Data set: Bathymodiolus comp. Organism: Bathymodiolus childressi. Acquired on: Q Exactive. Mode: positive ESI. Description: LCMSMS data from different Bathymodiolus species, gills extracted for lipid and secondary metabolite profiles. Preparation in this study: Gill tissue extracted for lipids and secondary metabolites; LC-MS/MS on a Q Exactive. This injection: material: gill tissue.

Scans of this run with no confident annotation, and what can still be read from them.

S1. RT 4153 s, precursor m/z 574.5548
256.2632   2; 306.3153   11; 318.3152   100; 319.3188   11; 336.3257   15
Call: Composition C38H72NO2+; not identified further.

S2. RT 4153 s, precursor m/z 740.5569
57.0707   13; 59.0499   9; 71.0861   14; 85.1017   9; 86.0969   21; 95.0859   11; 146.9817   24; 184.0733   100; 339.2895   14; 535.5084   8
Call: Ion formula probably C40H80NNaO7P+. Confidence 0.52.
Peaks: 57.0707 C4H9+ | 59.0499 C3H7O+ | 71.0861 C5H11+ | 85.1017 C6H13+ | 86.0969 C5H12N+ | 95.0859 C7H11+ | 146.9817 C2H5NaO4P+ | 339.2895 C21H39O3+

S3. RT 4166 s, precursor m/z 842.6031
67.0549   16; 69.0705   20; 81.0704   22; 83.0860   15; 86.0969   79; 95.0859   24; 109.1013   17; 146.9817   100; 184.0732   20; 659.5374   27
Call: Likely the lipid PC O-40:6 (C48H86NO7P, [M+Na]+). Another ion of the same compound would help confirm this. Confidence 0.70.
Peaks: 67.0549 C5H7+ | 69.0705 C5H9+ | 81.0704 C6H9+ | 83.0860 C6H11+ | 86.0969 C5H12N+ | 95.0859 C7H11+ | 109.1013 C8H13+ | 146.9817 C2H5NaO4P+

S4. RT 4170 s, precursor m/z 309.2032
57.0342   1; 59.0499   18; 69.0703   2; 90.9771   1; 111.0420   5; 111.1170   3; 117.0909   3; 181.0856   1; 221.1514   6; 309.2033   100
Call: Tentatively 2,2,4-Trimethyl-1,3-pentadienol diisobutyrate, CC(C)C(=O)OCC(C)(C)C(OC(=O)C(C)C)C(C)C (C16H30O4, [M+Na]+). Class: Carboxylic acids and derivatives. Confidence 0.68.
Peaks: 57.0342 C3H5O+ | 59.0499 C3H7O+ | 69.0703 C5H9+ | 111.0420 C4H8NaO2+ | 111.1170 C8H15+ | 117.0909 C6H13O2+ | 221.1514 C12H22NaO2+ | 309.2033 precursor
Possible structures for C16H30O4 [M+Na]+ (probability): 2,2,4-Trimethyl-1,3-pentadienol diisobutyrate, CC(C)C(=O)OCC(C)(C)C(OC(=O)C(C)C)C(C)C, p=0.68 | (3-butanoyloxy-2,2,4-trimethylpentyl) butanoate, CCCC(=O)OCC(C)(C)C(OC(=O)CCC)C(C)C, p=0.06 | 2,4,4-trimethylpentane-1,3-diyl bis(2-methylpropanoate), CC(C)C(=O)OCC(C)C(OC(=O)C(C)C)C(C)(C)C, p=0.06 | none of these, p=0.20

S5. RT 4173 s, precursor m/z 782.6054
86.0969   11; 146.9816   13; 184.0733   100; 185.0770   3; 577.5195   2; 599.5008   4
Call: Ion formula probably C45H85NO7P+. Confidence 0.85.
Peaks: 86.0969 C5H12N+ | 184.0733 C5H15NO4P+

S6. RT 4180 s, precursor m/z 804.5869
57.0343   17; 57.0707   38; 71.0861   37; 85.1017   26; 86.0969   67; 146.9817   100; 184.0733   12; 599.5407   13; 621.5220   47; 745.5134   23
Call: Ion formula probably C45H84NNaO7P+. Another ion of the same compound would help confirm this. Confidence 0.56.
Peaks: 57.0343 C3H5O+ | 57.0707 C4H9+ | 71.0861 C5H11+ | 85.1017 C6H13+ | 86.0969 C5H12N+ | 146.9817 C2H5NaO4P+

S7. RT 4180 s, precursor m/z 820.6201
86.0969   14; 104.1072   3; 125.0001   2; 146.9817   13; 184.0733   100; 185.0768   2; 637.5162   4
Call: Likely the lipid PC O-40:6 (C48H86NO7P, [M+H]+). Confidence 0.74.
Peaks: 86.0969 C5H12N+ | 184.0733 C5H15NO4P+

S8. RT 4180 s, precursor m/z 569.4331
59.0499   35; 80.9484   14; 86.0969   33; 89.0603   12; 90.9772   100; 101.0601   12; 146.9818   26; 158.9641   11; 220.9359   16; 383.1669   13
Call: Small ions: 101.0601 C5H9O2+, 89.0603 C4H9O2+, 86.0969 C5H12N+. No formula scored well. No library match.

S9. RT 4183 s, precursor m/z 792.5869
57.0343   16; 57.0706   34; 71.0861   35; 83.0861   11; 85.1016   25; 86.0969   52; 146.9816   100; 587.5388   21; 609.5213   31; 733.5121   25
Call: Small ions: 86.0969 C5H12N+, 85.1016 C6H13+, 83.0861 C6H11+, 71.0861 C5H11+. No formula scored well. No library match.

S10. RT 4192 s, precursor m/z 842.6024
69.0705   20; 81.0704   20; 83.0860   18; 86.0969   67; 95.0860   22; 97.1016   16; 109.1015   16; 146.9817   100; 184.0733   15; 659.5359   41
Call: Small ions: 109.1015 C8H13+, 97.1016 C7H13+, 95.0860 C7H11+, 86.0969 C5H12N+, 83.0860 C6H11+, 81.0704 C6H9+, 69.0705 C5H9+. No formula scored well. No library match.

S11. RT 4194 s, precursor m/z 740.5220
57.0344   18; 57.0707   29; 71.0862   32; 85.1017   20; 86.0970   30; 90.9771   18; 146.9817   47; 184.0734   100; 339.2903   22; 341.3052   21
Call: Ion formula probably C41H75NO8P+. Confidence 0.78.
Peaks: 57.0344 C3H5O+ | 57.0707 C4H9+ | 71.0862 C5H11+ | 85.1017 C6H13+ | 86.0970 C5H12N+ | 184.0734 C5H15NO4P+ | 339.2903 C21H39O3+ | 341.3052 C21H41O3+

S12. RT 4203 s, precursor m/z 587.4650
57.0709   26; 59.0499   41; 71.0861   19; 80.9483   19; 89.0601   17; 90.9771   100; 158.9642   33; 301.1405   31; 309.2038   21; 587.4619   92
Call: Small ions: 89.0601 C4H9O2+, 71.0861 C5H11+, 59.0499 C3H7O+. No formula scored well. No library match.

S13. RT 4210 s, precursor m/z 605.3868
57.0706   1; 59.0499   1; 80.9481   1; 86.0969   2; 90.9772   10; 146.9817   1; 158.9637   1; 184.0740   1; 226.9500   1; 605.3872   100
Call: Small ions: 86.0969 C5H12N+. No formula scored well. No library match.

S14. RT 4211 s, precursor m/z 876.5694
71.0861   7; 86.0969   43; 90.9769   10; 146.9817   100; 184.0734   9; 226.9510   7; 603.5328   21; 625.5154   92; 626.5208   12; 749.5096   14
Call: Small ions: 86.0969 C5H12N+, 71.0861 C5H11+. No formula scored well. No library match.

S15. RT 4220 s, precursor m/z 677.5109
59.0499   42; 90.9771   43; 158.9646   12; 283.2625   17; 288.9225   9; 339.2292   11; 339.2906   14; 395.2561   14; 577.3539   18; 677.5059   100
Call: No formula scored well. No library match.

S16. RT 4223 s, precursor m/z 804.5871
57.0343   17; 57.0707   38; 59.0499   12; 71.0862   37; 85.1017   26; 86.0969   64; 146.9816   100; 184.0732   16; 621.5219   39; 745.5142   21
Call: Mass differences fit C3H9N to 745.5142. Small ions: 86.0969 C5H12N+, 85.1017 C6H13+, 71.0862 C5H11+. No formula scored well. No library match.

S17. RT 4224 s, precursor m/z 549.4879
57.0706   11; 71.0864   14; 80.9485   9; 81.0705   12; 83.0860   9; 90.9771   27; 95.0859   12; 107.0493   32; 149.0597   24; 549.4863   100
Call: Small ions: 107.0493 C7H7O+, 95.0859 C7H11+, 83.0860 C6H11+, 81.0705 C6H9+. No formula scored well. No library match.

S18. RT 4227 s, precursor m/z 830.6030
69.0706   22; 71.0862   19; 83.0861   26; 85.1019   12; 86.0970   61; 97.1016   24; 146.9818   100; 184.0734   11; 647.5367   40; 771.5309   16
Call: Ion formula probably C47H86NNaO7P+. Another ion of the same compound would help confirm this. Confidence 0.58.
Peaks: 69.0706 C5H9+ | 71.0862 C5H11+ | 83.0861 C6H11+ | 85.1019 C6H13+ | 86.0970 C5H12N+ | 97.1016 C7H13+ | 146.9818 C2H5NaO4P+ | 771.5309 C44H77NaO7P+

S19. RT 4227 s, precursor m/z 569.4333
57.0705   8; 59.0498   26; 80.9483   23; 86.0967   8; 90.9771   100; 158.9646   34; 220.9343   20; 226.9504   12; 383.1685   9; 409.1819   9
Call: Composition C35H62KO3+; not identified further. Another ion of the same compound would help confirm this.

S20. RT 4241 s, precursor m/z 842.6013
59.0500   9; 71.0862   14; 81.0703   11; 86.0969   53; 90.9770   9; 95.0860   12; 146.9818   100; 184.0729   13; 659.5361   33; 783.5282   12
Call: Small ions: 95.0860 C7H11+, 86.0969 C5H12N+, 81.0703 C6H9+, 71.0862 C5H11+. No formula scored well. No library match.

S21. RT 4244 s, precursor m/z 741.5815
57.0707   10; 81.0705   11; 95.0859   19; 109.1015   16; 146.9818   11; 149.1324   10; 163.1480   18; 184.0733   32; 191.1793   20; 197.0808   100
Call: Small ions: 109.1015 C8H13+, 95.0859 C7H11+, 81.0705 C6H9+. No formula scored well. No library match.

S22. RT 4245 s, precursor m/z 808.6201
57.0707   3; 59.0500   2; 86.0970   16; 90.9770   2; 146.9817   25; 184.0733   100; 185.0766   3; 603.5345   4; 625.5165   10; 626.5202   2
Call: Ion formula probably C47H87NO7P+.
Peaks: 86.0970 C5H12N+ | 184.0733 C5H15NO4P+ | 603.5345 C39H71O4+ | 625.5165 C34H74O7P+

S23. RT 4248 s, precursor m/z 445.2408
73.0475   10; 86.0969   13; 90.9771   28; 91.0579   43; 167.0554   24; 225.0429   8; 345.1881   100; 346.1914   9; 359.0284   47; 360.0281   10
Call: Small ions: 86.0969 C5H12N+. No formula scored well. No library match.

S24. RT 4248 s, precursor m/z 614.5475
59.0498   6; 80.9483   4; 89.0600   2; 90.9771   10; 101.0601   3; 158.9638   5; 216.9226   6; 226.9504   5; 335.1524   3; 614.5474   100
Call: Small ions: 101.0601 C5H9O2+, 89.0600 C4H9O2+, 59.0498 C3H7O+. No formula scored well. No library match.

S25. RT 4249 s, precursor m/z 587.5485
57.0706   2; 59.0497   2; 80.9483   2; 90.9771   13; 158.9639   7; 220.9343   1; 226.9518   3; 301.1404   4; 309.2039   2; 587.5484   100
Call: Ion formula probably C36H72N2NaO2+. Another ion of the same compound would help confirm this.

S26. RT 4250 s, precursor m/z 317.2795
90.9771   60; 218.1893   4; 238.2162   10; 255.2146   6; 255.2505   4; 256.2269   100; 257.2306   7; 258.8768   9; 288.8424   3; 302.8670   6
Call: Ion formula probably C17H37N2O3+. Confidence 0.51.
Peaks: 256.2269 C15H30NO2+
Possible structures for C17H36N2O3 [M+H]+ (probability): C[N+](C)([O-])CCCNC(=O)CCCCCCCCCCCO (in silico), p=0.07 | CCCCCCCCCC(O)CC(=O)NCCC[N+](C)(C)[O-] (in silico), p=0.03 | none of these, p=0.90

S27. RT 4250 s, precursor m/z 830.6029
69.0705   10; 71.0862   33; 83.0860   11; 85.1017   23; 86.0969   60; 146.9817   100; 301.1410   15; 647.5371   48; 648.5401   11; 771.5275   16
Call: Ion formula probably C47H86NNaO7P+. Another ion of the same compound would help confirm this. Confidence 0.85.
Peaks: 69.0705 C5H9+ | 71.0862 C5H11+ | 83.0860 C6H11+ | 85.1017 C6H13+ | 86.0969 C5H12N+ | 146.9817 C2H5NaO4P+

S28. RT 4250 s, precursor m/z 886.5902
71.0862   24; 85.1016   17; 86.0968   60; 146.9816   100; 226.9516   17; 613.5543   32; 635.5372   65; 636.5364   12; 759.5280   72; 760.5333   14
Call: Small ions: 86.0968 C5H12N+, 85.1016 C6H13+, 71.0862 C5H11+. No formula scored well. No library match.

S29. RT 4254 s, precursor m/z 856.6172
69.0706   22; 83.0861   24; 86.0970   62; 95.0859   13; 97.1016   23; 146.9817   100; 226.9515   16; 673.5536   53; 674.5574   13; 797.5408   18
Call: Small ions: 97.1016 C7H13+, 95.0859 C7H11+, 86.0970 C5H12N+, 83.0861 C6H11+, 69.0706 C5H9+. No formula scored well. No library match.

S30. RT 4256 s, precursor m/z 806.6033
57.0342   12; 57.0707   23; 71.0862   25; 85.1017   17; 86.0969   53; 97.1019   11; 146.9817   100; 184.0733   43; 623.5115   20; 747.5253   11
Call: Small ions: 97.1019 C7H13+, 86.0969 C5H12N+, 85.1017 C6H13+, 71.0862 C5H11+. No formula scored well. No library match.

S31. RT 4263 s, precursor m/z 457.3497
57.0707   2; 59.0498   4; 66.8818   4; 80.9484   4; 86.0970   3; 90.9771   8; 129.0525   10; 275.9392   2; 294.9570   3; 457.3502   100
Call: Small ions: 86.0970 C5H12N+, 59.0498 C3H7O+. No formula scored well. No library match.

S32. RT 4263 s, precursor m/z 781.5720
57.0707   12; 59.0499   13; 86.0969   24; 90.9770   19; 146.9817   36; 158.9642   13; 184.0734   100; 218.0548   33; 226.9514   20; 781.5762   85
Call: Small ions: 86.0969 C5H12N+. No formula scored well. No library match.

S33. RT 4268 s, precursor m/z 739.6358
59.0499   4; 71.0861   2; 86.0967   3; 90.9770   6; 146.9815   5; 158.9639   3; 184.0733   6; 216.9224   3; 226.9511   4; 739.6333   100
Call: Small ions: 86.0967 C5H12N+, 71.0861 C5H11+. No formula scored well. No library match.

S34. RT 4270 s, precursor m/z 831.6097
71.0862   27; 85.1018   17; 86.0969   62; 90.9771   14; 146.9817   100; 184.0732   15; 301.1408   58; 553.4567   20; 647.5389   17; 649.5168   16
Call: Small ions: 86.0969 C5H12N+, 85.1018 C6H13+, 71.0862 C5H11+. No formula scored well. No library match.
